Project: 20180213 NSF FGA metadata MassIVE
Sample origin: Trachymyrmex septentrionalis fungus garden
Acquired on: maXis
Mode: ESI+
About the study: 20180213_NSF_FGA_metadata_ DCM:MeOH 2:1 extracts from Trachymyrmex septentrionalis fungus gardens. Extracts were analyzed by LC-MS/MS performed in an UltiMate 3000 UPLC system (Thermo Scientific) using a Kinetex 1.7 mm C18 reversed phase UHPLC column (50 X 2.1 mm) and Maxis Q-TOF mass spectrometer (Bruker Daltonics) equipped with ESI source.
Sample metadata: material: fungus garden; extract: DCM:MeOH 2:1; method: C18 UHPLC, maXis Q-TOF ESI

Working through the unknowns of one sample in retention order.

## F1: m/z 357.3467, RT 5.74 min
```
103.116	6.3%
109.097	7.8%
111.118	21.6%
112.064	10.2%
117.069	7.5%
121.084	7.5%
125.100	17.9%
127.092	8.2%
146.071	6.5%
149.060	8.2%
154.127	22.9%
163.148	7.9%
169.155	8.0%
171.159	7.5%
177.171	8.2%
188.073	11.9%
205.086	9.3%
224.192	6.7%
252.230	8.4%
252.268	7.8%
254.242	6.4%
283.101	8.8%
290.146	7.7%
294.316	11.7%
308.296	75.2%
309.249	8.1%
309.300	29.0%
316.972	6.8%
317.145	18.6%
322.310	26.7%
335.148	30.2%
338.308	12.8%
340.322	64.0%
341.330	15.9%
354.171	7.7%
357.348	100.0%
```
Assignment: Tentative composition C21H45N2O2+.

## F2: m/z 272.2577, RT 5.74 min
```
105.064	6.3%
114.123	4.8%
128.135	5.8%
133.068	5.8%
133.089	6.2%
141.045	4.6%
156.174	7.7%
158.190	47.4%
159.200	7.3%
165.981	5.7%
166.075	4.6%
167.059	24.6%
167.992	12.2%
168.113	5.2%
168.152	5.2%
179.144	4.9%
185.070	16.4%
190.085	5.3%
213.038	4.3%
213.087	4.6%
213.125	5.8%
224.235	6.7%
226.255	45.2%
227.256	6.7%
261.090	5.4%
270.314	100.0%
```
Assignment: Likely formula C16H33NO2 ([M+H]+, ion C16H34NO2+). Much of the strong signal is not assigned to this ion.

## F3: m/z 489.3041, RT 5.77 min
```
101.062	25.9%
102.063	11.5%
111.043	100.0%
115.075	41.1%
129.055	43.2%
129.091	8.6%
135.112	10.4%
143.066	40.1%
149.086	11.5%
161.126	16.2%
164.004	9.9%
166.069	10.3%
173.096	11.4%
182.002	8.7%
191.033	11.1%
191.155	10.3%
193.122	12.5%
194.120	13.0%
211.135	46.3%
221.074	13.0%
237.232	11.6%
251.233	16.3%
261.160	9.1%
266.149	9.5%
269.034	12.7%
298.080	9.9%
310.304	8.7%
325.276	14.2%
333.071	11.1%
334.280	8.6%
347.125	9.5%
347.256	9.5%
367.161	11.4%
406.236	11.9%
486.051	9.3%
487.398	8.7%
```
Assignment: Tentative composition C25H45O9+.

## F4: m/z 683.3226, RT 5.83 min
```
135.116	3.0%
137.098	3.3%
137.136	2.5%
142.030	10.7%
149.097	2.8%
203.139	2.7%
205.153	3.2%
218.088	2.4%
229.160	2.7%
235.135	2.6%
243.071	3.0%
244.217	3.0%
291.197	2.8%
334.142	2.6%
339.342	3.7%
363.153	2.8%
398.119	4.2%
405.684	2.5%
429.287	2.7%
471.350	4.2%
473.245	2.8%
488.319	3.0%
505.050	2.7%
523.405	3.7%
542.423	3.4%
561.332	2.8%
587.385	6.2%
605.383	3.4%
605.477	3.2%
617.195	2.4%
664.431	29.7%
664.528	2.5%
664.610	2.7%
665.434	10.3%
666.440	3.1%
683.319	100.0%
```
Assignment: By mass alone: 149.097 C10H13O+, 135.116 C10H15+.

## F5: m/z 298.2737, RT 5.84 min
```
105.074	4.2%
107.084	10.4%
136.932	5.4%
143.079	5.6%
149.094	4.9%
151.145	4.2%
161.098	4.6%
166.948	5.1%
168.170	4.6%
229.035	4.2%
252.238	11.2%
252.267	100.0% [C17H34N+ loss of CH2O2]
253.281	12.9%
260.124	4.6%
296.243	5.2%
```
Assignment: Likely formula C18H35NO2 ([M+H]+, ion C18H36NO2+). Confidence 0.75.

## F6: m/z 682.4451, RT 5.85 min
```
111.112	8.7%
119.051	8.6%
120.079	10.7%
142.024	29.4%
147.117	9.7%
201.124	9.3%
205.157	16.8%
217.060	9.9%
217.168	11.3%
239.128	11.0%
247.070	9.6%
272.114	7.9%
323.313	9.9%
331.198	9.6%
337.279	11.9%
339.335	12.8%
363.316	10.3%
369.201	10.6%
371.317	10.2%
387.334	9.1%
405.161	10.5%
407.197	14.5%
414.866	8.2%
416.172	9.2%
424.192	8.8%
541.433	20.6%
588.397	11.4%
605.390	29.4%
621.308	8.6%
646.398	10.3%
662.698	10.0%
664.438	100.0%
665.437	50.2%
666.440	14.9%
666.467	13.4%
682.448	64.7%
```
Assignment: Mass differences fit H2O to 664.438. By mass alone: 147.117 C11H15+.

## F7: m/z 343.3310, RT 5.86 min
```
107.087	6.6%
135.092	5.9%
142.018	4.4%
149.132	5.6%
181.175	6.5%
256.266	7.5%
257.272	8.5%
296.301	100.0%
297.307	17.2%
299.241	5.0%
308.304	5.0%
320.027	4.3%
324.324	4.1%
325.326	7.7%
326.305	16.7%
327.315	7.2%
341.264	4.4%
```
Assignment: Tentative composition C20H43N2O2+. A better scan would help confirm this. Much of the strong signal is not assigned to this ion.

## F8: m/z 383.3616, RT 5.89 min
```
95.069	5.6%
95.082	7.9%
97.063	5.6%
102.922	4.7%
105.069	3.2% [C8H9+]
112.078	4.8%
121.064	3.8% [C8H9O+]
123.098	3.5%
127.076	3.9% [C7H11O2+]
131.085	3.7% [C10H11+]
136.886	4.3%
136.933	3.1%
167.992	3.2%
171.118	6.0%
202.107	4.8%
205.102	3.2%
211.096	4.4%
232.917	3.5%
245.224	3.3% [C13H29N2O2+ loss of C10H18]
253.268	5.1%
262.221	3.4%
280.262	3.2% [C18H34NO+ loss of C5H13NO]
284.192	3.1%
289.062	3.7%
292.271	6.2%
310.270	7.7%
311.278	3.9%
320.319	4.0%
320.354	3.3%
321.345	3.6%
331.202	3.1%
348.325	6.6% [C23H42NO+ loss of H2O + NH3]
366.335	54.0% [C23H44NO2+ loss of NH3]
367.341	9.1%
368.341	5.0%
383.365	100.0% [precursor]
```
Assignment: Tentative composition C23H47N2O2+. Confidence 0.57.

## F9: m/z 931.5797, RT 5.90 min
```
294.280	8.2% [C19H36NO+]
325.274	100.0%
326.279	13.3%
405.242	4.0%
448.282	21.0%
449.287	4.7%
466.290	64.8%
467.293	18.4%
```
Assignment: Tentative composition C44H89N2O14P2+. Likely class: Glycerophospholipids. Confidence 0.81.

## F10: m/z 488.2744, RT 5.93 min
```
120.963	17.2%
147.122	6.2%
149.134	5.4%
158.106	7.6%
164.012	8.8%
164.120	5.4%
175.146	6.5%
192.960	5.9%
210.966	9.2%
223.104	5.0%
228.971	8.8%
231.054	7.3%
251.129	7.5% [C14H19O4+]
272.923	9.5%
278.115	7.7% [C11H21NO5P+]
295.051	6.5%
315.229	5.7%
325.233	7.9% [C17H34NaO4+ loss of C5H10NO3P]
325.272	71.4%
326.269	23.4% [C19H36NO3+ loss of C3H8NaO4P]
327.284	10.7%
348.270	6.6%
365.059	7.3%
365.262	12.7% [C20H38NaO4+ loss of C2H6NO3P]
379.329	9.2%
389.209	8.8%
405.170	4.9%
427.227	25.2%
428.228	7.1%
437.178	6.9%
443.197	9.5%
445.232	100.0% [C20H39NaO7P+ loss of C2H5N]
446.141	6.2%
446.231	18.2%
447.237	5.4%
470.291	9.6%
```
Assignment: Probably LPE 17:1, C22H44NO7P, as [M+Na]+. Confidence 0.75.

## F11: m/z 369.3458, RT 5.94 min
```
110.068	4.9%
121.101	4.1% [C9H13+]
126.088	4.1%
154.124	7.0%
209.187	4.3%
210.189	4.2%
247.077	7.1%
247.253	5.3%
292.204	4.3%
322.309	100.0% [C21H40NO+ loss of CH5NO]
323.317	11.9%
351.335	11.4% [C22H43N2O+ loss of H2O]
352.310	7.9%
352.337	9.1%
```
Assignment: Tentative composition C22H45N2O2+. A better scan would help confirm this. Confidence 0.84.

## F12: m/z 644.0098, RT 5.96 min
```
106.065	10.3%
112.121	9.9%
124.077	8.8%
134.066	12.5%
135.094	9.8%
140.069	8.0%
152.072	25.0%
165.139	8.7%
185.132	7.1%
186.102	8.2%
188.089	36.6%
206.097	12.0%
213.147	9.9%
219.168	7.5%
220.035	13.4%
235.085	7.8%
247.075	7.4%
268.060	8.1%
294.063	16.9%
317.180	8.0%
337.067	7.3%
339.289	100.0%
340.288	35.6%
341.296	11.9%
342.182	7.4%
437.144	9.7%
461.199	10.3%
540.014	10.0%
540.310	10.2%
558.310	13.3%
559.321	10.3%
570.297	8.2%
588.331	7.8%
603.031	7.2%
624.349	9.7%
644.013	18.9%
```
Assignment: By mass alone: 165.139 C10H17N2+, 106.065 C7H8N+.

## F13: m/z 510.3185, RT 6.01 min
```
97.118	5.2%
98.984	23.3% [H4O4P+]
119.061	7.5%
123.103	7.9%
135.114	6.1%
136.937	8.1%
137.140	5.7%
147.112	10.8%
150.068	6.8%
151.086	6.5%
155.011	57.3% [C3H8O5P+]
155.141	5.7%
173.017	18.2%
174.121	5.2%
177.080	6.2%
183.007	5.9%
195.006	5.6%
205.194	5.9% [C15H25+]
214.958	5.6%
216.062	6.3% [C5H15NO6P+]
217.950	5.0%
293.258	5.1%
306.085	6.0%
309.260	5.2%
331.046	6.5%
334.181	9.4%
347.269	6.3% [C19H40O3P+ loss of C5H9NO5]
369.298	100.0% [C22H41O4+ loss of C2H8NO4P]
370.303	15.6%
371.307	6.1%
371.347	6.5%
419.169	5.7%
420.231	9.7%
432.190	5.8%
449.270	6.6%
480.727	6.9%
```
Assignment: Tentative composition C24H49NO8P+. Likely class: Glycerophospholipids. Confidence 0.84.

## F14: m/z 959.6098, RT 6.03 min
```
339.288	100.0% [C21H39O3+]
340.290	23.6%
353.352	5.0% [C22H45N2O+]
480.306	13.2%
```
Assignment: Tentative composition C46H93N2O14P2+. Likely class: Glycerophospholipids. Confidence 0.84.

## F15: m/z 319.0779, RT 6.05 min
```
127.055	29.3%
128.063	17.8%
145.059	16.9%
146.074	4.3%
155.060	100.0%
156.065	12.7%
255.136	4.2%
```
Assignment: By mass alone: 145.059 C5H9N2O3+, 127.055 C10H7+. Ranked ion formulas (unconfirmed): C11H15N2O9+ (63% of fragment height).

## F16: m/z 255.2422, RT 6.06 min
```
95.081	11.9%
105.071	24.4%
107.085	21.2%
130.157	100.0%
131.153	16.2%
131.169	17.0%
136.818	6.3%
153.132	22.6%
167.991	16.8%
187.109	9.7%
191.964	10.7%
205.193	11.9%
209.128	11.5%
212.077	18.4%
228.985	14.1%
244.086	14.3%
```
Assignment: By mass alone: 131.153 C7H19N2+.
